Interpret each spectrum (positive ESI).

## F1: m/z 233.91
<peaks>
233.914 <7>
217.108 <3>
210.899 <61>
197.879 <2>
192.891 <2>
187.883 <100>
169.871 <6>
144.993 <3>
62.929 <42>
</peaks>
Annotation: Likely inorganic or metal-containing ion. Retention time: 10.9 min.

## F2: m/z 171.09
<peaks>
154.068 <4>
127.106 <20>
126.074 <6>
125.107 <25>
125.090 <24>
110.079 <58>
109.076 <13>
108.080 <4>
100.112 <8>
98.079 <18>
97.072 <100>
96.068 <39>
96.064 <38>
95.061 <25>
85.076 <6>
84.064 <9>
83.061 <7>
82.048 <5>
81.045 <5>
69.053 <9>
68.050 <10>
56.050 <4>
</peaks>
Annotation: Small ions: 109.076 C6H9N2+, 95.061 C5H7N2+, 83.061 C4H7N2+, 68.050 C4H6N+. Retention time: 10.9 min.

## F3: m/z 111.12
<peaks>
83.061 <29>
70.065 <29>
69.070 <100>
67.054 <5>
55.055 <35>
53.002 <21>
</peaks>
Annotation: Unassigned. Retention time: 10.9 min.

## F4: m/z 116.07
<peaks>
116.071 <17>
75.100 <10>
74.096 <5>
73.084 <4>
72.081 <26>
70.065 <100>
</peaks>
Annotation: Small ions: 72.081 C4H10N+, 70.065 C4H8N+. Often a marker: 70.065 (proline immonium); isomers are possible. Retention time: 10.9 min.

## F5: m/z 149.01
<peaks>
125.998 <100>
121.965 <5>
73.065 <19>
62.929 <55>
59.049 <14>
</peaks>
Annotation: No annotation. Retention time: 10.9 min.

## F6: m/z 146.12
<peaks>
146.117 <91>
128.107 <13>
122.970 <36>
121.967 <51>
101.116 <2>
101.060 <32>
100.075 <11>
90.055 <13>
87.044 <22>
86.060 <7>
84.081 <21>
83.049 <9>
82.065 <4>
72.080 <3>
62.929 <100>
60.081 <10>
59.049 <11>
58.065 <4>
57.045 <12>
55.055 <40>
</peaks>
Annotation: Small ions: 55.055 C4H7+. Retention time: 10.9 min.

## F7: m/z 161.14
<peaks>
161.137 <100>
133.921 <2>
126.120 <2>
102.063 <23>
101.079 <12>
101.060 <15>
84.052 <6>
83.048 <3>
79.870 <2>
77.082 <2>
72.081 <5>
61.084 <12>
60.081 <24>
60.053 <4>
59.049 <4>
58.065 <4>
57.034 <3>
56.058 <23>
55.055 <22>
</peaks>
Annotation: Small ions: 72.081 C4H10N+, 60.081 C3H10N+, 58.065 C3H8N+. Retention time: 10.9 min.

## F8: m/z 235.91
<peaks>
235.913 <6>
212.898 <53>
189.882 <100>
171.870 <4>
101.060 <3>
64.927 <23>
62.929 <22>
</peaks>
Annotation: Likely inorganic or metal-containing ion. Retention time: 10.9 min.

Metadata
Species: Homo sapiens
Instrument: Q Exactive
Study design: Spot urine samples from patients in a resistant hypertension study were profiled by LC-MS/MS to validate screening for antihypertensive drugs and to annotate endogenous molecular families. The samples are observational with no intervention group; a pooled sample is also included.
Method: pHILIC, Q Exactive, positive mode MS/MS
Clinical group: resistant hypertension patients
Extract: chloroform/methanol/water (1:3:1)
Smoking: ExSmoker
Material: urine
Project: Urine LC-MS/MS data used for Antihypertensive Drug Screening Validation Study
